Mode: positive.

MsmsSpectrum(spectrum="F1", precursor_mz=473.3180, precursor_charge="1+", mz=[57.070, 249.069, 305.131, 306.137, 361.193, 362.196, 417.255, 417.313, 418.258, 473.317], intensity=[27, 21, 190, 13, 999, 94, 456, 14, 54, 146], ann=["", "", "C17H22O3P+ (C12H24 lost)", "", "C21H30O3P+ (C8H16 lost)", "", "C25H38O3P+ (C4H8 lost)", "", "", "precursor"])
Annotation: Tentative composition C29H46O3P+. Class: Benzene and substituted derivatives. Retention time: 24.8 min.
Candidates for C29H45O3P [M+H]+, with the chance of each: 30% CC(C)(C)c1ccc(OP(C)(=O)Oc2ccc(C(C)(C)C)cc2C(C)(C)C)c(C(C)(C)C)c1; 11% bis(2,4-ditert-butylphenyl) methyl phosphite, COP(Oc1ccc(C(C)(C)C)cc1C(C)(C)C)Oc1ccc(C(C)(C)C)cc1C(C)(C)C; 4% Cc1cc(C(C)(C)C)c(OP(O)Oc2ccc(C(C)(C)C)cc2C(C)(C)C)c(C(C)(C)C)c1; 3% Cc1cc(C(C)(C)C)cc(C(C)(C)C)c1OP(O)Oc1ccc(C(C)(C)C)cc1C(C)(C)C; 52% other

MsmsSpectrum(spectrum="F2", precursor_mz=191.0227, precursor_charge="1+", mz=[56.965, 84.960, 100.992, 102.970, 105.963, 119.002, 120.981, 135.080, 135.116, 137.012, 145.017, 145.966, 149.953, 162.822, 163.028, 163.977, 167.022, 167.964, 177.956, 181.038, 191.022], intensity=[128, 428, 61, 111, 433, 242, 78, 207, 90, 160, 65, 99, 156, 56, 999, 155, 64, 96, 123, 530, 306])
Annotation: Reads as calcium adduct ion (CaC5H11O5+). Retention time: 24.8 min.

MsmsSpectrum(spectrum="F3", precursor_mz=171.1491, precursor_charge="1+", mz=[54.024, 55.055, 56.965, 57.070, 69.070, 72.045, 83.086, 84.960, 88.953, 89.071, 97.065, 97.101, 102.971, 107.085, 110.957, 111.081, 120.981, 125.132, 135.117, 143.997, 153.127, 171.149], intensity=[8, 36, 8, 14, 53, 250, 83, 194, 9, 548, 8, 15, 58, 11, 10, 14, 34, 17, 13, 12, 10, 999], ann=["", "C4H7+ (C5H12N2O lost)", "", "", "C5H9+ (C4H10N2O lost)", "C3H6NO+ (C6H13N lost)", "C6H11+ (C3H8N2O lost)", "", "", "C3H9N2O+ (C6H10 lost)", "", "", "", "", "", "", "", "", "", "", "", "precursor"])
Annotation: [M+H]+ of C9H18N2O; best candidate, uncertain: 3-Cyclohexyl-1,1-dimethylurea, CN(C)C(=O)NC1CCCCC1. Retention time: 24.8 min.
Candidates for C9H18N2O [M+H]+, with the chance of each: 62% 3-Cyclohexyl-1,1-dimethylurea, CN(C)C(=O)NC1CCCCC1; 38% other

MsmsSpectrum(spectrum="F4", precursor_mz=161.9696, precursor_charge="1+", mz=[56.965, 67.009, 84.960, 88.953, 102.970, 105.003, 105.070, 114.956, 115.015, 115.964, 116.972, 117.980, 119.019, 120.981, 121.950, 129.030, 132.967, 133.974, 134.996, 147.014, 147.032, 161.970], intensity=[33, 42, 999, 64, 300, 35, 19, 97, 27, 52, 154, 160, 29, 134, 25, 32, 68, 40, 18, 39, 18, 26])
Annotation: Likely inorganic or metal-containing ion. Retention time: 24.8 min.

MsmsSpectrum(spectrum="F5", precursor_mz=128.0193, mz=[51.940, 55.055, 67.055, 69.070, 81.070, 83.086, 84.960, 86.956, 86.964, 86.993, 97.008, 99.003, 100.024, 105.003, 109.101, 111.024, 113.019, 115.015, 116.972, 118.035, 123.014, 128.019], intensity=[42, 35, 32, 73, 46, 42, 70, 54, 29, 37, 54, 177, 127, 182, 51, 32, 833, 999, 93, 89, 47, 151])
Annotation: Neutral losses: CO to 100.024. Retention time: 24.8 min.

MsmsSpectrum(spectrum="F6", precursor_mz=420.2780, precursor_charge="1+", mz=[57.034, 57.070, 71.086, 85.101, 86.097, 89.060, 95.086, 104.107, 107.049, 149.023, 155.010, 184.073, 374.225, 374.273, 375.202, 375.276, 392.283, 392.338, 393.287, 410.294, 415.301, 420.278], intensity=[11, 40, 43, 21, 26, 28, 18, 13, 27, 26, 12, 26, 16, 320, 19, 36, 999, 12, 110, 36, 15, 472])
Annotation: Tentative formulas, best first: C21H42NO5S+ (score 0.73, explains 71%). Top candidate: [M+H]+ of C21H41NO5S. Assuming C21H42NO5S+: fragments: 392.283 C20H42NO4S+, 374.273 C20H40NO3S+, 71.086 C5H11+. Neutral losses: CO to 392.283, CH2O2 to 374.273. Retention time: 24.8 min.

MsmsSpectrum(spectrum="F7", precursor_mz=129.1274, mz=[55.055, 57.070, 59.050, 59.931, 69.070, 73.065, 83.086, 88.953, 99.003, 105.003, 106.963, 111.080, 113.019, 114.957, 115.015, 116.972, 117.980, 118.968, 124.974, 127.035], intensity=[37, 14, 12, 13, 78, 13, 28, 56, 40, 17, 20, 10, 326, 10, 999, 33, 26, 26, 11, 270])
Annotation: Likely formula C8H16O ([M+H]+, ion C8H17O+). Much of the strong signal is not assigned to this ion. Retention time: 24.8 min.

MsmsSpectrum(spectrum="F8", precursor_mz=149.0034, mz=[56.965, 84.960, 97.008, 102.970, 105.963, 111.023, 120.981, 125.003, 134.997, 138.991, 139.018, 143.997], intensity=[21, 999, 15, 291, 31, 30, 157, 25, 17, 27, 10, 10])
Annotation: Likely inorganic or metal-containing ion. Retention time: 24.8 min.

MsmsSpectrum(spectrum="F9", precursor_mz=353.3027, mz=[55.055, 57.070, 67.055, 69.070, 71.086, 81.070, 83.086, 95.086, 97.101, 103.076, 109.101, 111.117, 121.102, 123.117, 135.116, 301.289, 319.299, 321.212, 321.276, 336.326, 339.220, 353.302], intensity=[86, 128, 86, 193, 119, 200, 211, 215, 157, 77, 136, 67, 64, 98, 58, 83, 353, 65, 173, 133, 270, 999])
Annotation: By mass alone: 123.117 C9H15+, 121.102 C9H13+, 111.117 C8H15+, 109.101 C8H13+, 103.076 C5H11O2+, 97.101 C7H13+, 95.086 C7H11+, 83.086 C6H11+, 81.070 C6H9+, 71.086 C5H11+, 69.070 C5H9+, 67.055 C5H7+, 57.070 C4H9+, 55.055 C4H7+. Retention time: 24.8 min.

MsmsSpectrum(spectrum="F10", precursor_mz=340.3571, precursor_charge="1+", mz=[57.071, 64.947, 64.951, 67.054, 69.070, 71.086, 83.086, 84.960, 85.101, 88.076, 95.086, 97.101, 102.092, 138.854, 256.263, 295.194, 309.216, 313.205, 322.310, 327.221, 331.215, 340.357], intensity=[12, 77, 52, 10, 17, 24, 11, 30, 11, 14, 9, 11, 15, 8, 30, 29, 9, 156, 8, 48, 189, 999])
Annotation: Tentative composition C22H46NO+. This spectrum alone may not be enough to confirm it. Retention time: 24.9 min.

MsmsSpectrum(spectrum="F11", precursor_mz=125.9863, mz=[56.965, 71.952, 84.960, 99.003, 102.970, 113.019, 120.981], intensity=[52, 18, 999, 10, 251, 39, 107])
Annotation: Reads as calcium adduct ion (CaC3H4NO2+). Retention time: 24.9 min.

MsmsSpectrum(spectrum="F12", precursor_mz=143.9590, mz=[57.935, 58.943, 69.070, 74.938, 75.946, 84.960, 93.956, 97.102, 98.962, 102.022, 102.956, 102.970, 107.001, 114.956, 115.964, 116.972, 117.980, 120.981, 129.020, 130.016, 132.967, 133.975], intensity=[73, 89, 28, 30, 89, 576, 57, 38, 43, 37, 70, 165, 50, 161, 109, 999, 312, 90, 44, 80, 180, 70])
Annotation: Likely inorganic or metal-containing ion. Retention time: 24.9 min.

MsmsSpectrum(spectrum="F13", precursor_mz=295.2630, mz=[55.055, 57.071, 65.987, 67.055, 69.070, 81.070, 83.086, 95.086, 97.101, 109.101, 111.117, 121.101, 123.117, 133.101, 135.117, 147.117, 149.133, 161.132, 163.148, 189.163, 245.226, 263.236], intensity=[204, 300, 210, 234, 600, 449, 590, 464, 592, 420, 276, 265, 237, 221, 226, 249, 288, 221, 240, 174, 999, 848], ann=["C4H7+", "C4H9+", "", "C5H7+", "C5H9+", "C6H9+", "C6H11+", "C7H11+", "C7H13+ (C12H22O2 lost)", "C8H13+ (C11H22O2 lost)", "C8H15+ (C11H20O2 lost)", "C9H13+ (C10H22O2 lost)", "C9H15+ (C10H20O2 lost)", "C10H13+ (C9H22O2 lost)", "C10H15+ (C9H20O2 lost)", "C11H15+ (C8H20O2 lost)", "C11H17+ (C8H18O2 lost)", "C12H17+ (C7H18O2 lost)", "C12H19+ (C7H16O2 lost)", "", "C18H29+ (CH6O2 lost)", "C18H31O+ (CH4O lost)"])
Annotation: Tentatively the lipid FA 18:1;O methyl ester (C19H36O3, [M+H-H2O]+). Retention time: 24.9 min.

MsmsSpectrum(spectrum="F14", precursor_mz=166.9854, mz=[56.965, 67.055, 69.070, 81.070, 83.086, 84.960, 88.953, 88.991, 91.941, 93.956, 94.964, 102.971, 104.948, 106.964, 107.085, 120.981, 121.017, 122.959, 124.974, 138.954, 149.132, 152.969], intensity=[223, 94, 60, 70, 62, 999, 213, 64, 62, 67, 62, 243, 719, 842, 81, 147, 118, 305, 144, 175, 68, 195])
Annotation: Likely inorganic or metal-containing ion. Retention time: 24.9 min.

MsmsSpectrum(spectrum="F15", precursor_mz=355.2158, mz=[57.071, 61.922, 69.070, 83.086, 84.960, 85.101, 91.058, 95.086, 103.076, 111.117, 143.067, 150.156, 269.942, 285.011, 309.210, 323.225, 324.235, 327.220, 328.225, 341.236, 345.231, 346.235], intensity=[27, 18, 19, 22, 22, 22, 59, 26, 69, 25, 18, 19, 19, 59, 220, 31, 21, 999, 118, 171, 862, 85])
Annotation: Neutral losses: CO to 327.220, CH2O2 to 309.210. By mass alone: 103.076 C5H11O2+. Retention time: 24.9 min.

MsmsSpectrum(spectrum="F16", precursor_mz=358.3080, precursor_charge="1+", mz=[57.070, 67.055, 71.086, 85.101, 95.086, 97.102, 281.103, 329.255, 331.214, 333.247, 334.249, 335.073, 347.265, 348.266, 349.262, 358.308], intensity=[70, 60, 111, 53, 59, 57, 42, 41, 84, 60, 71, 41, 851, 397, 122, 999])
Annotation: The ion is C22H41NNaO+. Another ion of the same compound would help confirm this. Much of the strong signal is not assigned to this ion. Retention time: 24.9 min.

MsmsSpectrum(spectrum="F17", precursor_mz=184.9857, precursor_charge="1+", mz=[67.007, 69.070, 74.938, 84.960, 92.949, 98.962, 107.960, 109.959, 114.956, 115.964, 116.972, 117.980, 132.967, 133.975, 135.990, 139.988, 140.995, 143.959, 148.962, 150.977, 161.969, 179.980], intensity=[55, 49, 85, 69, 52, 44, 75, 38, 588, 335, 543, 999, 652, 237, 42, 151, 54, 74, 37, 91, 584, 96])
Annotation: Likely inorganic or metal-containing ion. Retention time: 24.9 min.

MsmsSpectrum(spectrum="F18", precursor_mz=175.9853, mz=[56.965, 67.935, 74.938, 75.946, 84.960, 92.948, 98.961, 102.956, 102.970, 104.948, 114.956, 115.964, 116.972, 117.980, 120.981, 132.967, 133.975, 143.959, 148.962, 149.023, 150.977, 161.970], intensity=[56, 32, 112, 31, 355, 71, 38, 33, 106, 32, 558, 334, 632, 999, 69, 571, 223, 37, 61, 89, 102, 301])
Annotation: Likely inorganic or metal-containing ion. Retention time: 24.9 min.

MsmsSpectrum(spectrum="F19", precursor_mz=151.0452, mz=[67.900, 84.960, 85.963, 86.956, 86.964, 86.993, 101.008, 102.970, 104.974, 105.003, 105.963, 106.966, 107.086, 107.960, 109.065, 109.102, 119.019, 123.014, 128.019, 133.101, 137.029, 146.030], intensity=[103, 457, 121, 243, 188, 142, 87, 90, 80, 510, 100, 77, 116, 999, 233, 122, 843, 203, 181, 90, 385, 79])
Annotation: Neutral losses: C2H4 to 123.014, CH4O to 119.019, C2H6O to 105.003. Retention time: 25.0 min.

MsmsSpectrum(spectrum="F20", precursor_mz=351.2892, precursor_charge="1+", mz=[57.070, 69.070, 71.086, 81.070, 83.086, 93.070, 95.086, 97.101, 107.086, 109.101, 119.085, 121.101, 133.101, 149.133, 163.148, 167.143, 179.143, 277.216, 305.285, 333.279, 334.282, 351.289], intensity=[11, 18, 8, 18, 15, 14, 22, 8, 33, 15, 13, 17, 9, 14, 22, 25, 10, 9, 14, 121, 16, 999], ann=["C4H9+", "C5H9+", "C5H11+", "C6H9+", "C6H11+", "C7H9+", "C7H11+", "C7H13+", "C8H11+", "C8H13+", "C9H11+", "C9H13+", "C10H13+", "C11H17+", "C12H19+ (C10H20O3 lost)", "C11H19O+ (C11H20O2 lost)", "C12H19O+ (C10H20O2 lost)", "C18H29O2+ (C4H10O lost)", "C21H37O+ (CH2O2 lost)", "C22H37O2+ (H2O lost)", "", "precursor"])
Annotation: [M+H]+ of C22H38O3; a weak lead is 3,4-Dimethyl-5-pentyl-2-furanundecanoic acid, CCCCCc1oc(CCCCCCCCCCC(=O)O)c(C)c1C or something close to it. Retention time: 25.0 min.
Candidates for C22H38O3 [M+H]+, with the chance of each: 62% 3,4-Dimethyl-5-pentyl-2-furanundecanoic acid, CCCCCc1oc(CCCCCCCCCCC(=O)O)c(C)c1C; 38% other

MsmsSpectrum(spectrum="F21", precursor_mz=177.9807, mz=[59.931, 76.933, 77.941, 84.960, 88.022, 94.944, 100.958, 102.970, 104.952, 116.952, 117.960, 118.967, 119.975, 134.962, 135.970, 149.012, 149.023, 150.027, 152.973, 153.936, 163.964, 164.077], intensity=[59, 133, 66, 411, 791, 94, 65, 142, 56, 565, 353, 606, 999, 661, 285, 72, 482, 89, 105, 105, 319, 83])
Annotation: Likely inorganic or metal-containing ion. Retention time: 25.0 min.

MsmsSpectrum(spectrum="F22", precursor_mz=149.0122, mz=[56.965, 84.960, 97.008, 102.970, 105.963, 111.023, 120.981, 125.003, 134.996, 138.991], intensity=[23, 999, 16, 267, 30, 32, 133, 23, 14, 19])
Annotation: Reads as calcium adduct ion (CaC3H9O4+). Retention time: 25.0 min.

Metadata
Sample origin: Pavona decussata
Acquired on: ThermoTM Q-ExactiveTM mass spectrometer
Preparation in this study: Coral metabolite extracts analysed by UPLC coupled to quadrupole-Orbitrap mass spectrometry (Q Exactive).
Sample metadata: material: coral
Dataset: Metabolomics of thermal stress-induced coral blenching
MassIVE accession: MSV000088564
